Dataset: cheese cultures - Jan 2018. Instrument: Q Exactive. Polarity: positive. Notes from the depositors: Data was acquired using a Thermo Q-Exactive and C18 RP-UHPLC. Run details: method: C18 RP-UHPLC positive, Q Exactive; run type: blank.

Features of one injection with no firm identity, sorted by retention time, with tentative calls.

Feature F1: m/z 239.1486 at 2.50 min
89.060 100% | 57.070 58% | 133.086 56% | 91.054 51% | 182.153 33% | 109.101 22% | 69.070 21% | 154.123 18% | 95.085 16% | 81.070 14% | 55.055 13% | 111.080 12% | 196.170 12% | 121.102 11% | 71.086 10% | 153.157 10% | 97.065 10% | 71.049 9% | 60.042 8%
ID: Tentative composition C10H23O6+. This scan alone may not settle the call.
Possible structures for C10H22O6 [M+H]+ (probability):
- pentaethylene glycol, OCCOCCOCCOCCOCCO 28%
- none of these 72%

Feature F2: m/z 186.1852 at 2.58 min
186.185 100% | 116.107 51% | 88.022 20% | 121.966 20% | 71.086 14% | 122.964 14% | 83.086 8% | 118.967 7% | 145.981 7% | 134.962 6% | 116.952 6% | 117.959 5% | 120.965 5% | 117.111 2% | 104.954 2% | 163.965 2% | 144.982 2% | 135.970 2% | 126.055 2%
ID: Main product ions: 116.107 C6H14NO+, 83.086 C6H11+, 71.086 C5H11+. Ion C11H24NO+, likely [M+H]+ of C11H23NO; structure open.

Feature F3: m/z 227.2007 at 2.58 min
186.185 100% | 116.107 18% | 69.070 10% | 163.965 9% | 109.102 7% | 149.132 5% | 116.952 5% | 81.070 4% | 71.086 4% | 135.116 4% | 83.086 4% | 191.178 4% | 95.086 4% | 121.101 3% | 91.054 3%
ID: The ion is C14H27O2+. This scan alone may not settle the call. Much of the strong signal is not assigned to this ion.

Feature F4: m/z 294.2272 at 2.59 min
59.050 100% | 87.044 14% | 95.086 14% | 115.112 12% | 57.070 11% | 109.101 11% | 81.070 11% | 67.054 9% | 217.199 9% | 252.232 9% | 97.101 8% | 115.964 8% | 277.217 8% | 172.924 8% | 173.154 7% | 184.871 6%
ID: Peaks explained: 115.112 C7H15O+, 95.086 C7H11+, 87.044 C4H7O2+, 59.050 C3H7O+. Ion C14H32NO5+, likely [M+NH4]+ of C14H28O5; structure open.

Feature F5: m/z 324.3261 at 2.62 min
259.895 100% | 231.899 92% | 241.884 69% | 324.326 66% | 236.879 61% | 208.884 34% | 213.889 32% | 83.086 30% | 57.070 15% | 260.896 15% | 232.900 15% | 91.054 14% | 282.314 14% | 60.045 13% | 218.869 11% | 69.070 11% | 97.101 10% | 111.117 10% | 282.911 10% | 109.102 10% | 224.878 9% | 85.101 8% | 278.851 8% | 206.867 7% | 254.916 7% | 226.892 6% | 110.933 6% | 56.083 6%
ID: The ion is C21H42NO+. This scan alone may not settle the call. Much of the strong signal is not assigned to this ion.

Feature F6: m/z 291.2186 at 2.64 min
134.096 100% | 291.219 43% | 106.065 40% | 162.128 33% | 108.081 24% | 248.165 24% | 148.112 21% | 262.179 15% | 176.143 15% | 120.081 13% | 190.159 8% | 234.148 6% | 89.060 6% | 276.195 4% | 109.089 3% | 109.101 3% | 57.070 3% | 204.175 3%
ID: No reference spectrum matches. No confident formula. Low-mass fragments fit 162.128 C11H16N+, 148.112 C10H14N+, 134.096 C9H12N+, 108.081 C7H10N+, 106.065 C7H8N+.

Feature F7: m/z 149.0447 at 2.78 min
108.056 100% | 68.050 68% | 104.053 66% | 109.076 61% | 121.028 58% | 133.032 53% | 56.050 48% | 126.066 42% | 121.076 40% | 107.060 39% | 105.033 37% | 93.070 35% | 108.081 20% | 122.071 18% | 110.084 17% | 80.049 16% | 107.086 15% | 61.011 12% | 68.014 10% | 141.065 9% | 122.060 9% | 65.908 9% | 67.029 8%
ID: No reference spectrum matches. No confident formula. Low-mass fragments fit 80.049 C5H6N+, 68.014 C3H2NO+, 67.029 C3H3N2+, 56.050 C3H6N+.

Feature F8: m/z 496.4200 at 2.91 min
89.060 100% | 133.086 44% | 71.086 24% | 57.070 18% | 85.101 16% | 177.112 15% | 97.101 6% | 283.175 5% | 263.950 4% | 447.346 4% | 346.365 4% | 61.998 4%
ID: Assigned ions: 97.101 C7H13+, 85.101 C6H13+, 71.086 C5H11+, 57.070 C4H9+. [M+NH4]+ of C26H54O7; a weak lead is 3,6,9,12,15,18-Hexaoxadotriacontan-1-ol, CCCCCCCCCCCCCCOCCOCCOCCOCCOCCOCCO or something close to it. Likely class: Organooxygen compounds.
Possible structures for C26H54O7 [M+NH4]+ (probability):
- 3,6,9,12,15,18-Hexaoxadotriacontan-1-ol, CCCCCCCCCCCCCCOCCOCCOCCOCCOCCOCCO 35%
- none of these 65%

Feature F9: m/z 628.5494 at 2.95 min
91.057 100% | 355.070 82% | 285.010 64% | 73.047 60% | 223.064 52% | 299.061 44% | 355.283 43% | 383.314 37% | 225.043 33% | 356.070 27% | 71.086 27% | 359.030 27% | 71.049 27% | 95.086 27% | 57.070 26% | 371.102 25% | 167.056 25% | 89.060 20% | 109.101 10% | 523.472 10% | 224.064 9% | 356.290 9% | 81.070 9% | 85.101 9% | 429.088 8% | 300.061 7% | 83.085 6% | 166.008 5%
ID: Likely siloxane background ion.

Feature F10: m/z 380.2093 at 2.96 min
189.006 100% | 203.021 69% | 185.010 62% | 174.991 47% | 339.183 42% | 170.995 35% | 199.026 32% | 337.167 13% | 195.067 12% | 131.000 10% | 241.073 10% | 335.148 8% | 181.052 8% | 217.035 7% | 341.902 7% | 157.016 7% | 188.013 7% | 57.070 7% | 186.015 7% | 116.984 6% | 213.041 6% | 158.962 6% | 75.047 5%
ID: Likely metal adduct ion.

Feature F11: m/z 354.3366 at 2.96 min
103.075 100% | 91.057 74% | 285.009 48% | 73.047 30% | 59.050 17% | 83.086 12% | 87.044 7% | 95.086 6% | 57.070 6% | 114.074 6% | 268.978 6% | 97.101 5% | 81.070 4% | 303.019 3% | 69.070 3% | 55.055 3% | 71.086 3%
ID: Assigned ions: 103.075 C5H11O2+, 59.050 C3H7O+. Tentative composition C22H44NO2+. Much of the strong signal is not assigned to this ion.

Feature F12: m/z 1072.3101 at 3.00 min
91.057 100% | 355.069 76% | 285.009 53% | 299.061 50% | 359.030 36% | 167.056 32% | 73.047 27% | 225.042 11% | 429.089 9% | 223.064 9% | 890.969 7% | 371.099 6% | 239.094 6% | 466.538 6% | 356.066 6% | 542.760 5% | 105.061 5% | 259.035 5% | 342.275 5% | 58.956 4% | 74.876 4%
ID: Likely siloxane background ion.

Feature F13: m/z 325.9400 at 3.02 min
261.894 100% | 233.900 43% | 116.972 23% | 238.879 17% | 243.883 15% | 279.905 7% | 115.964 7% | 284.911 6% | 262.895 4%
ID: Likely inorganic or metal-containing ion.

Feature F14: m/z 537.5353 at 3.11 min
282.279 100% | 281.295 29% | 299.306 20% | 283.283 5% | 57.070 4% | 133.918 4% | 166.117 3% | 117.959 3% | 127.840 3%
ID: Fragments: 299.306 C18H39N2O+, 282.279 C18H36NO+, 281.295 C18H37N2+. [M+H]+ of C34H68N2O2; a weak lead is N-[2-(hexadecanoylamino)ethyl]hexadecanamide, CCCCCCCCCCCCCCCC(=O)NCCNC(=O)CCCCCCCCCCCCCCC or something close to it. Likely class: Fatty Acyls.
Possible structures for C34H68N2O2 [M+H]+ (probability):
- N-[2-(hexadecanoylamino)ethyl]hexadecanamide, CCCCCCCCCCCCCCCC(=O)NCCNC(=O)CCCCCCCCCCCCCCC 39%
- none of these 61%

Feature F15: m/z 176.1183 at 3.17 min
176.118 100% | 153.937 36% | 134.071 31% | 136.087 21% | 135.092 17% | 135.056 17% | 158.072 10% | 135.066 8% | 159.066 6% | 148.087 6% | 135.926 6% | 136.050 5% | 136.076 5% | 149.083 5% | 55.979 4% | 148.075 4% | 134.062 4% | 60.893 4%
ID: Fragment formulas: 148.087 C8H10N3+, 136.087 C7H10N3+, 135.092 C8H11N2+, 134.071 C7H8N3+. Tentative composition C10H14N3+.

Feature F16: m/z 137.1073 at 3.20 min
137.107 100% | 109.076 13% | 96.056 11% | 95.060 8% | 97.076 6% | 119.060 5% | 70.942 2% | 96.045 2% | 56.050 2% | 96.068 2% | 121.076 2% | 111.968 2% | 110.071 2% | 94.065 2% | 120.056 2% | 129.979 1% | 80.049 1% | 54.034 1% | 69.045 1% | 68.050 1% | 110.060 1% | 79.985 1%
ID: Ion C8H13N2+, likely [M+H]+ of C8H12N2; structure open.
Possible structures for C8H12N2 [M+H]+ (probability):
- 2-ethyl-3,5-dimethylpyrazine, CCc1ncc(C)nc1C 6%
- 2-Isopropyl-5-methylpyrazine, Cc1cnc(C(C)C)cn1 6%
- 2,3,5,6-Tetramethylpyrazine, Cc1nc(C)c(C)nc1C 6%
- none of these 82%

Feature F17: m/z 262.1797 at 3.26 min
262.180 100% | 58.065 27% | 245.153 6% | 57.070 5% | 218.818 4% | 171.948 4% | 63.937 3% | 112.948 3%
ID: Peaks explained: 245.153 C16H21O2+, 58.065 C3H8N+, 57.070 C4H9+. Tentative composition C16H24NO2+.

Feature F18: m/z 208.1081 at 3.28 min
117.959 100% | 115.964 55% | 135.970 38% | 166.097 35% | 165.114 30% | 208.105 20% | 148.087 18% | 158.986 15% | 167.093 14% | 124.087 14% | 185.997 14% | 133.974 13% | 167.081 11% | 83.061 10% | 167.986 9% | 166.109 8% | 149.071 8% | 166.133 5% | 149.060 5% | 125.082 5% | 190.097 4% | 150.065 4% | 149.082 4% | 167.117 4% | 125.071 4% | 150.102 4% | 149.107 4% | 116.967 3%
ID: Tentative composition C10H14N3O2+. This spectrum alone may not be enough to confirm it. Much of the strong signal is not assigned to this ion.

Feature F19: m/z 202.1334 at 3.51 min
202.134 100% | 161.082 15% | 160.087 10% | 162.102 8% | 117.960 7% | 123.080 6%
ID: Main product ions: 162.102 C9H12N3+, 160.087 C9H10N3+. Tentative composition C12H16N3+.
Possible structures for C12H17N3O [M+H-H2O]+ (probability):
- Cimaterol, CC(C)NCC(O)c1ccc(N)c(C#N)c1 30%
- none of these 70%
